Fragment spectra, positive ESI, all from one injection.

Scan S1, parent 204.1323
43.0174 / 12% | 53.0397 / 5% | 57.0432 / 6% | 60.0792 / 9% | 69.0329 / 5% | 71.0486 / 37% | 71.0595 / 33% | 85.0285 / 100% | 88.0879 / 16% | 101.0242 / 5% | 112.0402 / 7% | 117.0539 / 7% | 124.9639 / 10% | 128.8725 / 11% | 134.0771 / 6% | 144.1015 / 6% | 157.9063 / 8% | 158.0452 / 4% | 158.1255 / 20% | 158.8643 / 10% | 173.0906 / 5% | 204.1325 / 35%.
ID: Low-mass fragments fit 144.1015 C7H14NO2+, 117.0539 C5H9O3+, 71.0595 C3H7N2+, 43.0174 C2H3O+. Observed at 2.2 min.

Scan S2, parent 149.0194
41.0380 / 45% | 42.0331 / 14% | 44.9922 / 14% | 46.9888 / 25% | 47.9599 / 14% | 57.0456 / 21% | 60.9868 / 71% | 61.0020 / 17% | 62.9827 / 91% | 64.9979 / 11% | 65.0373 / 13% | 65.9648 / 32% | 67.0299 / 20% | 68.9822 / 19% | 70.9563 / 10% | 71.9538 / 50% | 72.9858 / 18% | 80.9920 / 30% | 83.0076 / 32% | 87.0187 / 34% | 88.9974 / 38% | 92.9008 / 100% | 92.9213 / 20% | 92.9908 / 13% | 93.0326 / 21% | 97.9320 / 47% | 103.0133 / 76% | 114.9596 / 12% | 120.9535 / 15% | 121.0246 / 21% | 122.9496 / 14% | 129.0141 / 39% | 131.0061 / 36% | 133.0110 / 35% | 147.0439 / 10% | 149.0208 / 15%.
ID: Precursor loses HF to 129.0141, CO to 121.0246, CH2O2 to 103.0133, C2H4O2 to 88.9974. Low-mass fragments fit 41.0380 C3H5+. Observed at 2.2 min.

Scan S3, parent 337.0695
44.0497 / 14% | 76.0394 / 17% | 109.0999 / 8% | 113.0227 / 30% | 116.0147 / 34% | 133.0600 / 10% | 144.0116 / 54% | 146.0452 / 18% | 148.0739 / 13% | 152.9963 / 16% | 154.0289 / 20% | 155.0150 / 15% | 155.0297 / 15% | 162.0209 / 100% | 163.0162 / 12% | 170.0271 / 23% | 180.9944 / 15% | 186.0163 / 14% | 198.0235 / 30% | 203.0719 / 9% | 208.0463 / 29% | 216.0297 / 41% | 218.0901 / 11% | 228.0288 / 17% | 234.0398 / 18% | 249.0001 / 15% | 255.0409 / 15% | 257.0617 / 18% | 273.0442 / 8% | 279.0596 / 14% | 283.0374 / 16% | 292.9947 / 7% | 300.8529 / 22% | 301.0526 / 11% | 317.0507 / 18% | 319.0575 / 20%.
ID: Candidate ion formulas, none certain: C11H17N2O8S+ (81% of fragment height). Precursor loses H2O to 319.0575, 3 H2O to 283.0374. Low-mass fragments fit 113.0227 C5H5O3+, 76.0394 C2H6NO2+, 44.0497 C2H6N+. Observed at 2.3 min.

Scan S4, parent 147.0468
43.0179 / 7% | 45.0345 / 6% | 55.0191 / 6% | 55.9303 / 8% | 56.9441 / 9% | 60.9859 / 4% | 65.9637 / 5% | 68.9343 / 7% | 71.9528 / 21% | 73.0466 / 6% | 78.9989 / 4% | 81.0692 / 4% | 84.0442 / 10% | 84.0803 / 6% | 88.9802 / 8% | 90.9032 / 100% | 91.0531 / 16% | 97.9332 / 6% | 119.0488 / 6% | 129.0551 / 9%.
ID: Low-mass fragments fit 84.0442 C4H6NO+, 43.0179 C2H3O+. Observed at 2.3 min.

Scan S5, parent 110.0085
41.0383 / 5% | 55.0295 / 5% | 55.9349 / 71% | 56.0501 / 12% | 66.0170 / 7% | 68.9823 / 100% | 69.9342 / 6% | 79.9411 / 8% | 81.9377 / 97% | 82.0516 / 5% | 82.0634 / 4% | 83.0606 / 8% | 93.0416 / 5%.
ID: Reads as inorganic or metal-containing ion. Observed at 2.3 min.

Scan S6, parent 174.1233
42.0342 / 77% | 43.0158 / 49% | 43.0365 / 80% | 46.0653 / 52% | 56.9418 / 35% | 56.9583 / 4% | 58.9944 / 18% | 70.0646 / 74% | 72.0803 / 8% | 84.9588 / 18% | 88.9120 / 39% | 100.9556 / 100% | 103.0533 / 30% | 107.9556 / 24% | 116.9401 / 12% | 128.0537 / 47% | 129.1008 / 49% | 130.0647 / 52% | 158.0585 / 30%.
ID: Precursor loses CH3NO to 129.1008. Low-mass fragments fit 72.0803 C4H10N+, 70.0646 C4H8N+, 46.0653 C2H8N+, 42.0342 C2H4N+. Observed at 2.4 min.

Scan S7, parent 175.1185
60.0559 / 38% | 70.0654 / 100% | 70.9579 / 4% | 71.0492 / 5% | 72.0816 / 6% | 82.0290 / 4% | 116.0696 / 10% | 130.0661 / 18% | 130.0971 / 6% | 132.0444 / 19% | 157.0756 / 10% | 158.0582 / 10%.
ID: [M+H]+ of C6H14N4O2; best candidate, uncertain: Arginine, NC(N)=NCCCC(N)C(=O)O. The call may need more than this one scan. Observed at 2.4 min.
Possible structures for C6H14N4O2 [M+H]+ (probability): Arginine, NC(N)=NCCCC(N)C(=O)O (0.56); not listed (0.44)
Peaks: 70.0654 = C4H8N+; 71.0492 = C4H7O+; 72.0816 = C4H10N+; 82.0290 = C4H4NO+ (loss of C2H11N3O); 116.0696 = C5H10NO2+ (loss of CH5N3); 130.0971 = C5H12N3O+ (loss of CH3NO)

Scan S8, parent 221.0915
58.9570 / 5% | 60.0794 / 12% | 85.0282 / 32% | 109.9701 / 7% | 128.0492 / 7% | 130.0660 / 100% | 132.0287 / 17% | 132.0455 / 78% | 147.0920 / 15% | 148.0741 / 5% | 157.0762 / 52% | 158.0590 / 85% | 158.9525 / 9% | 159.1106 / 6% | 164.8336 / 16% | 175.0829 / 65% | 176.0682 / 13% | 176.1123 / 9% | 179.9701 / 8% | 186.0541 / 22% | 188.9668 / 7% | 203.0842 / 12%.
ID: Best ion formula, uncertain: C11H13N2O3+. The call may need more than this one scan. Observed at 2.4 min.

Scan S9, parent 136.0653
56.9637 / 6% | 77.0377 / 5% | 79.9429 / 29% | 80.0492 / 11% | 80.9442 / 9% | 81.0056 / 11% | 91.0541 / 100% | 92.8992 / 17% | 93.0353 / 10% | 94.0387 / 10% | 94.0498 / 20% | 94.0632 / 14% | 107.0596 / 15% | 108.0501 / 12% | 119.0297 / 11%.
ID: Unknown. Observed at 2.4 min.

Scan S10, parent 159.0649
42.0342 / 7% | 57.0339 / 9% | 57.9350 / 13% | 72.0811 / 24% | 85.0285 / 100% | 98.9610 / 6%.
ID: Best ion formula, uncertain: C7H11O4+. This scan alone may not settle the call. Observed at 2.4 min.
Peaks: 57.0339 = C3H5O+; 85.0285 = C4H5O2+ (loss of C3H6O2)

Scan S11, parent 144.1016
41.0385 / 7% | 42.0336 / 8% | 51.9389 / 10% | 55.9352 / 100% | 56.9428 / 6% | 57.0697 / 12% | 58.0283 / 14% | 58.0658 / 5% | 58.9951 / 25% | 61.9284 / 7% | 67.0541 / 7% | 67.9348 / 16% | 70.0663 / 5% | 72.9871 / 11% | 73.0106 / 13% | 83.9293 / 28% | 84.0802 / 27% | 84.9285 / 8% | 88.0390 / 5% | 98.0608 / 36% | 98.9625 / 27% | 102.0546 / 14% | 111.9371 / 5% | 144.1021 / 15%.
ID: Best ion formula, uncertain: C7H14NO2+. Much of the strong signal is not assigned to this ion. Observed at 2.5 min.

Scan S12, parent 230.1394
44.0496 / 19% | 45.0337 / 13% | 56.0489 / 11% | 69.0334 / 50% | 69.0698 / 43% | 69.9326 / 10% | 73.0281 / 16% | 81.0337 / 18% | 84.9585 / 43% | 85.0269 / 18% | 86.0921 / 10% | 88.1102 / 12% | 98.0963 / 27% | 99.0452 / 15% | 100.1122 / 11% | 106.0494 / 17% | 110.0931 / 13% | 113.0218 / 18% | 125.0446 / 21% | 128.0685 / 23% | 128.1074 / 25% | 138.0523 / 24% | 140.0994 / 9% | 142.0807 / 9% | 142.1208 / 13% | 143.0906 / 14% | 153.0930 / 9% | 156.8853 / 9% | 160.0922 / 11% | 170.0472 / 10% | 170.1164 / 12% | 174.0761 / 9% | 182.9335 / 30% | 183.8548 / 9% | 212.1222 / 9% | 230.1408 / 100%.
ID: Precursor loses C4H8 to 174.0761, C5H8O4 to 98.0963. Low-mass fragments fit 128.1074 C7H14NO+, 106.0494 C3H8NO3+, 100.1122 C6H14N+, 98.0963 C6H12N+, 81.0337 C5H5O+, 73.0281 C3H5O2+, 69.0698 C5H9+, 69.0334 C4H5O+, 56.0489 C3H6N+, 45.0337 C2H5O+, 44.0496 C2H6N+. Observed at 2.6 min.

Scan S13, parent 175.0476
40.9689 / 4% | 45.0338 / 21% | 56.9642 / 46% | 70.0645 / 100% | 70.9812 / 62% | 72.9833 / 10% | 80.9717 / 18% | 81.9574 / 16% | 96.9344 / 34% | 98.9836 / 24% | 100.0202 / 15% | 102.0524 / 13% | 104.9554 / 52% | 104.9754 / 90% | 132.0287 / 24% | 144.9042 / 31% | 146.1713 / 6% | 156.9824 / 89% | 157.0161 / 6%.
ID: Composition C7H8N2NaO2+; not identified further. Another ion of the same compound would help confirm this. Much of the strong signal is not assigned to this ion. Observed at 2.6 min.

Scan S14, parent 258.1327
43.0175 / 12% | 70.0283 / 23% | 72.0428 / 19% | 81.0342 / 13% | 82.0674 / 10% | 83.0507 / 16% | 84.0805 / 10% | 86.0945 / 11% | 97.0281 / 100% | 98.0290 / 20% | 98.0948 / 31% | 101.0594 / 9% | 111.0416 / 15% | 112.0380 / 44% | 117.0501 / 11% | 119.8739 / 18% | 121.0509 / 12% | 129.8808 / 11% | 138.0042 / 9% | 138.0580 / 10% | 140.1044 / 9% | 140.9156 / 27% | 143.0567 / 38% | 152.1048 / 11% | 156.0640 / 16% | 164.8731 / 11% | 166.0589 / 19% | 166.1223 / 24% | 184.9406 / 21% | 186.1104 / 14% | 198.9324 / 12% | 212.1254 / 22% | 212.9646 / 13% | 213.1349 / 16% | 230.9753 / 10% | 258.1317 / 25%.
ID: Best ion formula, uncertain: C12H20NO5+. Observed at 2.6 min.

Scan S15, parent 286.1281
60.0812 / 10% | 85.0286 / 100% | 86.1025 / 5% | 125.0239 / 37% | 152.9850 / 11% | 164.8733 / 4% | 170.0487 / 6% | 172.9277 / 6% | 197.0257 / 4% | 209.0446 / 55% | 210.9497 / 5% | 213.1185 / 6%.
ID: Low-mass fragments fit 85.0286 C4H5O2+, 60.0812 C3H10N+. Observed at 2.7 min.

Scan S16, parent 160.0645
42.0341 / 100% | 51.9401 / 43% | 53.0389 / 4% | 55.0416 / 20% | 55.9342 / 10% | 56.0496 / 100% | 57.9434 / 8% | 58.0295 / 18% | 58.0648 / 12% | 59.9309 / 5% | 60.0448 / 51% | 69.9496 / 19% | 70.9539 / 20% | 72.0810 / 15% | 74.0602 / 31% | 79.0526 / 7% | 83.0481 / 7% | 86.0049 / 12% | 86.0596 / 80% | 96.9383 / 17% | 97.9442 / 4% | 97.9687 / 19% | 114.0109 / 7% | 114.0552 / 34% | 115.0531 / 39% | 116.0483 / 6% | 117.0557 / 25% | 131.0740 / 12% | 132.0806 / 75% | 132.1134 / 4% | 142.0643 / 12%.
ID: Low-mass fragments fit 86.0596 C4H8NO+, 72.0810 C4H10N+, 58.0648 C3H8N+, 56.0496 C3H6N+, 42.0341 C2H4N+. Observed at 2.7 min.

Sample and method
Organism: Homo sapiens
Instrument: 6545 Q-TOF LC/MS
Sample metadata: dose: 5 uL injection; method: reversed-phase LC
Study: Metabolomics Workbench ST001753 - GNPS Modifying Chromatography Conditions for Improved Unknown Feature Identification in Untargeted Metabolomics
Keywords: GNPS
MassIVE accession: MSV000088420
